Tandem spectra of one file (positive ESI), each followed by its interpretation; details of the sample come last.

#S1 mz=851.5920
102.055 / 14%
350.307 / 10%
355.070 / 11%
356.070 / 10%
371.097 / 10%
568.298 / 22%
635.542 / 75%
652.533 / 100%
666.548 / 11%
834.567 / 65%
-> Neutral losses: NH3 to 834.567. Low-mass fragments fit 102.055 C4H8NO2+. Observed at 6.1 min.

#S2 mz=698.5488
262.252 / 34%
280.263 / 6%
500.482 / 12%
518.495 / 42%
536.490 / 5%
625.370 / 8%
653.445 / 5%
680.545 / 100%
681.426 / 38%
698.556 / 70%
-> A weak lead: HexCer 34:2;O2, C40H75NO8, [M+H]+. Observed at 5.6 min.

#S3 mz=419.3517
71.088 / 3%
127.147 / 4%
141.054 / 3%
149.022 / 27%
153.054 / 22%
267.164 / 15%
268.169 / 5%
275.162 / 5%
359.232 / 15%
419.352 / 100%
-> Fragment formulas: 153.054 C8H9O3+, 127.147 C9H19+. Likely formula C27H46O3 ([M+H]+, ion C27H47O3+). Observed at 5.1 min.

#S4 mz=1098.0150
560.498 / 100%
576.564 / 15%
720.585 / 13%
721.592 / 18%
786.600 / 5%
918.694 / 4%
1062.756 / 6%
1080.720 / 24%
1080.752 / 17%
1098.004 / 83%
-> Composition C68H134N2NaO6+; not identified further. Another ion of the same compound would help confirm this. Some main peaks are unassigned, so the spectrum may be mixed. Observed at 6.9 min.

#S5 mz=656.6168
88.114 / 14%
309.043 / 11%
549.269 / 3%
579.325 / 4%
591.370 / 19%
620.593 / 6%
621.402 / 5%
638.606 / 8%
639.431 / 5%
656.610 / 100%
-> Neutral losses: H2O to 638.606, 2 H2O to 620.593. Observed at 7.9 min.

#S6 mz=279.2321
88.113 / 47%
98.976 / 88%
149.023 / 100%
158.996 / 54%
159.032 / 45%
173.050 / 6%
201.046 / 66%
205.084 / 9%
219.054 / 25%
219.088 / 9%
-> Best ion formula, uncertain: C18H31O2+. Another ion of the same compound would help confirm this. Some main peaks are unassigned, so the spectrum may be mixed. Observed at 8.4 min.

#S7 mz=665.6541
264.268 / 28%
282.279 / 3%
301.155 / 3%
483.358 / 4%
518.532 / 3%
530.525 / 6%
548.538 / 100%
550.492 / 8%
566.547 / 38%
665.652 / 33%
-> Fragments: 566.547 C36H72NO3+, 548.538 C36H70NO2+, 264.268 C18H34N+. Likely the lipid Cer 42:2;O2 (C42H81NO3, [M+NH4]+). Observed at 7.4 min.

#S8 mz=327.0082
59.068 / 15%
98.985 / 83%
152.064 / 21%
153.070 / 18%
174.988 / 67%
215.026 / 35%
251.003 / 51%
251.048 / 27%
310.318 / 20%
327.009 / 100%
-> Candidate ion formulas, none certain: C7H16KN2O6S2+ (60% of fragment height). Observed at 5.0 min.

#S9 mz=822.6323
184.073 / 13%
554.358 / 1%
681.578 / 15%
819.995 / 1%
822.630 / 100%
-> Likely formula C48H88NO7P ([M+H]+, ion C48H89NO7P+). Observed at 7.4 min.

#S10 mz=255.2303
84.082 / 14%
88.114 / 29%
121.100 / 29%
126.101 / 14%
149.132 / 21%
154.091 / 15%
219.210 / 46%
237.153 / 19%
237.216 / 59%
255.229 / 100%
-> Neutral losses: 2 H2O to 219.210. Observed at 7.8 min.

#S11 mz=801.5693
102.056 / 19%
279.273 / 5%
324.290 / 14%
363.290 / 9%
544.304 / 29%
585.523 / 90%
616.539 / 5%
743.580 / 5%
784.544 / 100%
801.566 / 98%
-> Neutral losses: NH3 to 784.544. Low-mass fragments fit 102.056 C4H8NO2+. Observed at 6.2 min.

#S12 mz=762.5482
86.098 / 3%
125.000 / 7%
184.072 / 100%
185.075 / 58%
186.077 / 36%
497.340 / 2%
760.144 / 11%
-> Best ion formula, uncertain: C44H77NO7P+. Observed at 6.6 min.

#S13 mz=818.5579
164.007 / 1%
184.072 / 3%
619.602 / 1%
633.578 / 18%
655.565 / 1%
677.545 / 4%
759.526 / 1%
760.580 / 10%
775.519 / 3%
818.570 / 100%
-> Neutral losses: C2H8NO4P to 677.545. Best ion formula, uncertain: C45H82NNaO8P+. A better scan would help confirm this. Observed at 7.4 min.

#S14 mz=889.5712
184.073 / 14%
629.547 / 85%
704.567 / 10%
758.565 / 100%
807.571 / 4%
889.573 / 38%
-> Composition C47H86O13P+; not identified further. Observed at 6.2 min.

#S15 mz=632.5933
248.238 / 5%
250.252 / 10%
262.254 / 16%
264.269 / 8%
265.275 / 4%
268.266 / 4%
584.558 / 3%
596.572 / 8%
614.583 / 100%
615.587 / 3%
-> Neutral losses: H2O to 614.583. Main product ions: 614.583 C41H76NO2+, 262.254 C18H32N+. Likely formula C41H77NO3 ([M+H]+, ion C41H78NO3+). Observed at 7.9 min.

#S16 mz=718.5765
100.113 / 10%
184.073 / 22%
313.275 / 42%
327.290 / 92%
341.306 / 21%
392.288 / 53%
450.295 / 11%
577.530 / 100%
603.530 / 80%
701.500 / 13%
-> Assigned ions: 577.530 C34H74O4P+, 327.290 C20H39O3+, 313.275 C19H37O3+. Likely the lipid PE O-35:1 (C40H80NO7P, [M+H]+). Observed at 7.7 min.

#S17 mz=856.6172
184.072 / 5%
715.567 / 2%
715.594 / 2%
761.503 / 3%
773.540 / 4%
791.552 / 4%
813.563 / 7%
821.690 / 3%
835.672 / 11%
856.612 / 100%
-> Composition C49H88NNaO7P+; not identified further. Another ion of the same compound would help confirm this. Observed at 8.3 min.

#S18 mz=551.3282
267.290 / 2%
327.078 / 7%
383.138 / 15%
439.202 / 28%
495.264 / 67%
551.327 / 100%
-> Neutral losses: C4H8 to 495.264. Fragments: 495.264 C30H40O4P+, 439.202 C26H32O4P+. Likely formula C34H47O4P ([M+H]+, ion C34H48O4P+). Observed at 7.5 min.
Possible structures for C34H47O4P [M+H]+ (probability): bis(2,4-ditert-butylphenyl) phenyl phosphate, CC(C)(C)c1ccc(OP(=O)(Oc2ccccc2)Oc2ccc(C(C)(C)C)cc2C(C)(C)C)c(C(C)(C)C)c1 (0.28) | CC(C)(C)c1ccc(OP(=O)(Oc2ccc(C(C)(C)C)cc2)Oc2ccc(C(C)(C)C)cc2C(C)(C)C)cc1 (in silico) (0.03) | none of these (0.69)

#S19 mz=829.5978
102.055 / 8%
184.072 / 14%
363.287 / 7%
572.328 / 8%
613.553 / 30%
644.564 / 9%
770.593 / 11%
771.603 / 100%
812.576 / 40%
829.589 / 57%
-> Neutral losses: NH3 to 812.576. Low-mass fragments fit 102.055 C4H8NO2+. Observed at 6.8 min.

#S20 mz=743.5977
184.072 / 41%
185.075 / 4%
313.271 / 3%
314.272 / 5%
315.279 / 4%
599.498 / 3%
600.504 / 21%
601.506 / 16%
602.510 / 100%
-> Likely the lipid SM 37:2;O2 (C42H83N2O6P, [M+H]+). A better scan would help confirm this. Observed at 6.3 min.

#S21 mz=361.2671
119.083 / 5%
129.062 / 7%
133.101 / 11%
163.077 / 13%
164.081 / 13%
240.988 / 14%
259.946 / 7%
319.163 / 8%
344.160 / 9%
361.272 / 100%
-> Low-mass fragments fit 133.101 C10H13+. Observed at 5.9 min.

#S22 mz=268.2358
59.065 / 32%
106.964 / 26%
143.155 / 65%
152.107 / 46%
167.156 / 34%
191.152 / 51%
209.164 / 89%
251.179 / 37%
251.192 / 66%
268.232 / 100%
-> Neutral losses: C3H9N to 209.164. Low-mass fragments fit 143.155 C8H19N2+. Observed at 4.9 min.

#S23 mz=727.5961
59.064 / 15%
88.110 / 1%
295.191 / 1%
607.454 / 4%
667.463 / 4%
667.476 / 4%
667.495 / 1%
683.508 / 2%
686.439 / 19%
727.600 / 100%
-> Best ion formula, uncertain: C45H79N2O5+. Another ion of the same compound would help confirm this. Observed at 7.8 min.

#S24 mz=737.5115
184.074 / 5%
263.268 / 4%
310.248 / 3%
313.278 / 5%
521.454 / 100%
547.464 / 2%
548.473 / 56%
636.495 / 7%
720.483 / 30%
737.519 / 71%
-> Neutral losses: NH3 to 720.483. Candidate ion formulas, none certain: C44H69N2O7+ (93% of fragment height). Observed at 4.8 min.

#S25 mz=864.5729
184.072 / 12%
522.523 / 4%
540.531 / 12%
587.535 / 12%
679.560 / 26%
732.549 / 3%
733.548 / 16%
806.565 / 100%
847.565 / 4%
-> Likely the lipid PS 42:6 (C48H82NO10P, [M+H]+). Observed at 6.0 min.

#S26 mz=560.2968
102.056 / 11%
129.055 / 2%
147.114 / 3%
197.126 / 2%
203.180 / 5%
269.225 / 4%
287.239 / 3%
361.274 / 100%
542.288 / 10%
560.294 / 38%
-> Neutral losses: H2O to 542.288. Low-mass fragments fit 102.056 C4H8NO2+. Candidate ion formulas, none certain: C32H43NNaO6+ (87% of fragment height). Observed at 5.9 min.

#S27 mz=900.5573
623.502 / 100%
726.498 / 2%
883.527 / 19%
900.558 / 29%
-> Likely formula C47H79O13P ([M+NH4]+, ion C47H83NO13P+). Observed at 5.2 min.

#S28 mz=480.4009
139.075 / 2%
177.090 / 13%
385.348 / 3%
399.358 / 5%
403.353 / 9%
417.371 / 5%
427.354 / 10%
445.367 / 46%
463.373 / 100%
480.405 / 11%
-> Neutral losses: NH3 to 463.373, H2O + NH3 to 445.367. Likely formula C29H50O4 ([M+NH4]+, ion C29H54NO4+). Observed at 5.3 min.

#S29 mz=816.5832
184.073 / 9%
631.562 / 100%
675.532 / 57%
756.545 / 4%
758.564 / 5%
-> Best ion formula, uncertain: C48H83NO7P+. A better scan would help confirm this. Observed at 6.5 min.

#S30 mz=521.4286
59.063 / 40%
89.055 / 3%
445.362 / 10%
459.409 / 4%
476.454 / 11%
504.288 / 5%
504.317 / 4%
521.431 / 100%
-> Composition C31H57N2O4+; not identified further. Another ion of the same compound would help confirm this. Observed at 5.3 min.

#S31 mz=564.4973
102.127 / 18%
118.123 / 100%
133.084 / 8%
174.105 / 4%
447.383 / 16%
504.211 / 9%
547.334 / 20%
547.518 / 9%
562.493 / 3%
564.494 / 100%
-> Low-mass fragments fit 118.123 C6H16NO+, 102.127 C6H16N+. Candidate ion formulas, none certain: C35H66NO4+ (40% of fragment height). Observed at 4.8 min.

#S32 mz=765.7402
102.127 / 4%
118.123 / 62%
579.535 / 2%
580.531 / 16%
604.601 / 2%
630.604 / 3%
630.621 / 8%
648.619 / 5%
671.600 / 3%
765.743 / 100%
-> Low-mass fragments fit 118.123 C6H16NO+, 102.127 C6H16N+. Observed at 8.5 min.

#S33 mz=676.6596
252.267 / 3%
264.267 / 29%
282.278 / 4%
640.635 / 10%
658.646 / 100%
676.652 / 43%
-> A weak lead: Cer 44:2;O2, C44H85NO3, [M+H]+. Observed at 8.9 min.

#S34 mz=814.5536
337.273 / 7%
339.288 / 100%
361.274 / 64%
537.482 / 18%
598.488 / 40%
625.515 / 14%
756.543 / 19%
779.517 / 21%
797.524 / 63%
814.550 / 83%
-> Neutral losses: NH3 to 797.524, H2O + NH3 to 779.517. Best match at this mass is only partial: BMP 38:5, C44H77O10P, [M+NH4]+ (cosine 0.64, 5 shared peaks). Observed at 5.3 min.

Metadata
Organism or sample type: Homo sapiens
Study design: Glioblastoma stem-like cells (GSC 8-11) were transduced with lentiviral shRNA against ACADM (two hairpins) or a scrambled control to see how lipid levels change when ACADM is knocked down. Each sample was split into four replicates for lipidomics.
Strain: GSC 8-11
Material: cultured cells
Genotype: scrambled shRNA control
Project: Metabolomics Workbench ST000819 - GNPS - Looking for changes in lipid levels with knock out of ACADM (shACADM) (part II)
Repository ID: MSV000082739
